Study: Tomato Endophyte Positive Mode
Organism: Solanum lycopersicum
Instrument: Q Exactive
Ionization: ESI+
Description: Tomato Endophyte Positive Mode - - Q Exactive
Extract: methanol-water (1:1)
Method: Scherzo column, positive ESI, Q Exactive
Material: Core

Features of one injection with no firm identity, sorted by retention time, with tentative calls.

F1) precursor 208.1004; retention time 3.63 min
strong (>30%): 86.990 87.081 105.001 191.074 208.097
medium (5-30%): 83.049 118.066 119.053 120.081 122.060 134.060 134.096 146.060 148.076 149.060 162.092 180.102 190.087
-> Precursor loses NH3 to 191.074. Ranked ion formulas (unconfirmed): C8H18NO3S+ (score 0.89, explains 63%). If right, neutral C8H17NO3S, [M+H]+. If C8H18NO3S+: fragment formulas: 191.074 C8H15O3S+, 122.060 C7H8NO+, 120.081 C8H10N+, 119.053 C5H11OS+, 118.066 C8H8N+, 105.001 C3H5O2S+, 87.081 C5H11O+, 86.990 C3H3OS+, 83.049 C5H7O+. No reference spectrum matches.

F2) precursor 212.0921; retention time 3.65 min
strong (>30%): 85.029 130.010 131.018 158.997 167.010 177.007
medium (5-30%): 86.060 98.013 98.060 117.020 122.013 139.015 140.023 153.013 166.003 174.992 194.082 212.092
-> Tentative composition C10H14NO4+. Some main peaks are unassigned, so the spectrum may be mixed.

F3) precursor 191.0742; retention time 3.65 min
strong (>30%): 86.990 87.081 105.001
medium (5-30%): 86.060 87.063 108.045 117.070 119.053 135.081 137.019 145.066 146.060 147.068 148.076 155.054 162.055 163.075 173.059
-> Precursor loses 2 H2O to 155.054. By mass alone: 87.081 C5H11O+. Ranked ion formulas (unconfirmed): C8H15O3S+ (score 0.09, explains 38%). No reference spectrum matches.

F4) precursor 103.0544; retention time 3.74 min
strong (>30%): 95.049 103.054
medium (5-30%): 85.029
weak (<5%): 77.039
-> Tentative composition C8H7+. This scan alone may not settle the call.

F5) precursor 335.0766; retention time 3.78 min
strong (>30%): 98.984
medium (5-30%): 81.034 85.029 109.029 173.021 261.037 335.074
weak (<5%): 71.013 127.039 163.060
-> By mass alone: 109.029 C6H5O2+, 85.029 C4H5O2+, 81.034 C5H5O+. No confident formula. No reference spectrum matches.

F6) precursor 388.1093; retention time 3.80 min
strong (>30%): 71.013 [C3H3O2+] 85.029 [C4H5O2+] 97.029 [C5H5O2+]
medium (5-30%): 73.029 [C3H5O2+] 101.024 [C4H5O3+] 103.039 [C4H7O3+] 113.024 [C5H5O3+] 127.039 [C6H7O3+] 131.034 [C5H7O4+] 139.039 [C7H7O3+] 141.018 [C6H5O4+] 149.045 [C5H9O5+] 159.029 [C6H7O5+] 177.040 [C6H9O6+] 183.029 [C8H7O5+] 201.040 [C8H9O6+ (C4H13NO7 lost)] 219.050 [C8H11O7+ (C4H11NO6 lost)] 335.062 [C12H15O11+ (2 H2O + NH3 lost)]
-> [M+NH4]+ of C12H18O13; a weak lead is Digalacturonate, O=C(O)C1OC(OC2C(C(=O)O)OC(O)C(O)C2O)C(O)C(O)C1O or something close to it. Confidence 0.59.
Possible structures for C12H18O13 [M+NH4]+ (probability): O=CC(O)C(O)C(O)C(O)C(=O)OC(C=O)C(O)C(O)C(O)C(=O)O, p=0.23 | Digalacturonate, O=C(O)C1OC(OC2C(C(=O)O)OC(O)C(O)C2O)C(O)C(O)C1O, p=0.17 | other, p=0.60

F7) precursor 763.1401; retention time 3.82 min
strong (>30%): 393.065
medium (5-30%): 199.022 [C6H8NaO6+] 217.033 [C6H10NaO7+] 375.054 [C12H16NaO12+]
-> Tentative composition C24H36NaO26+. Confidence 0.81.

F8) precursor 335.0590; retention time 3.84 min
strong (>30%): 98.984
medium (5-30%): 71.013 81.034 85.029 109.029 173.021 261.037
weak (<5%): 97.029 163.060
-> By mass alone: 109.029 C6H5O2+, 85.029 C4H5O2+, 81.034 C5H5O+, 71.013 C3H3O2+. No confident formula. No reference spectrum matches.

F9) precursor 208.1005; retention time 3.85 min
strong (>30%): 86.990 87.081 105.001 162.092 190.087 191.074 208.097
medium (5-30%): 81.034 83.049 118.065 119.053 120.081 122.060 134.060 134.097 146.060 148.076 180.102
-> Precursor loses NH3 to 191.074. Ranked ion formulas (unconfirmed): C8H18NO3S+ (score 0.84, explains 64%). If right, neutral C8H17NO3S, [M+H]+. If C8H18NO3S+: assigned ions: 191.074 C8H15O3S+, 122.060 C7H8NO+, 120.081 C8H10N+, 119.053 C5H11OS+, 118.065 C8H8N+, 105.001 C3H5O2S+, 87.081 C5H11O+, 86.990 C3H3OS+, 83.049 C5H7O+, 81.034 C5H5O+. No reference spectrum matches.

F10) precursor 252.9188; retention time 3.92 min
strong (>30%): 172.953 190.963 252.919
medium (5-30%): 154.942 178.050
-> Reads as inorganic or metal-containing ion. Confidence 0.80.

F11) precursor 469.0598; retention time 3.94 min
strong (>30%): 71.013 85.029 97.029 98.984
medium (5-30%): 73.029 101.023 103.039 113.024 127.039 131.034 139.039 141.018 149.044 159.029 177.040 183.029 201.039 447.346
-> By mass alone: 127.039 C6H7O3+, 113.024 C5H5O3+, 103.039 C4H7O3+, 101.023 C4H5O3+, 97.029 C5H5O2+, 85.029 C4H5O2+, 73.029 C3H5O2+, 71.013 C3H3O2+. Ranked ion formulas (unconfirmed): C12H22O17P+ (score 0.26, explains 94%). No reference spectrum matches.

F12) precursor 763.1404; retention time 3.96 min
strong (>30%): 393.065
medium (5-30%): 199.022 [C6H8NaO6+] 217.033 [C6H10NaO7+] 375.054 [C12H16NaO12+]
weak (<5%): 119.011 [C5H4NaO2+]
-> Tentative composition C24H36NaO26+. Confidence 0.81.

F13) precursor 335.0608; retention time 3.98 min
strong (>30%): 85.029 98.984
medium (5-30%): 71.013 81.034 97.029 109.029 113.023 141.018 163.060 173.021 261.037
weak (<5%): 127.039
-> Ion formula C12H15O11+; adduct and structure open. This ion alone may not settle the call. Some main peaks are unassigned, so the spectrum may be mixed.

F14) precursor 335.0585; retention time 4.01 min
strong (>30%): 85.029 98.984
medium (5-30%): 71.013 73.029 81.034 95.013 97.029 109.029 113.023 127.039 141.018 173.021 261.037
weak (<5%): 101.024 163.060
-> Ranked ion formulas (unconfirmed): C10H16NaO11+ (score 0.56, explains 94%). If right, neutral C10H16O11, [M+Na]+. If C10H16NaO11+: assigned ions: 163.060 C6H11O5+, 141.018 C6H5O4+, 127.039 C6H7O3+, 113.023 C5H5O3+, 109.029 C6H5O2+, 101.024 C4H5O3+, 97.029 C5H5O2+, 95.013 C5H3O2+, 85.029 C4H5O2+, 81.034 C5H5O+, 73.029 C3H5O2+, 71.013 C3H3O2+. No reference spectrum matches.

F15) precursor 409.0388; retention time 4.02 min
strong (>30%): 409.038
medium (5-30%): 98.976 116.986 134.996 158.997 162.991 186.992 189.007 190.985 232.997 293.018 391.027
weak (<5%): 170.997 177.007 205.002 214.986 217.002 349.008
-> Tentative composition C12H18KO13+. This ion alone may not settle the call.
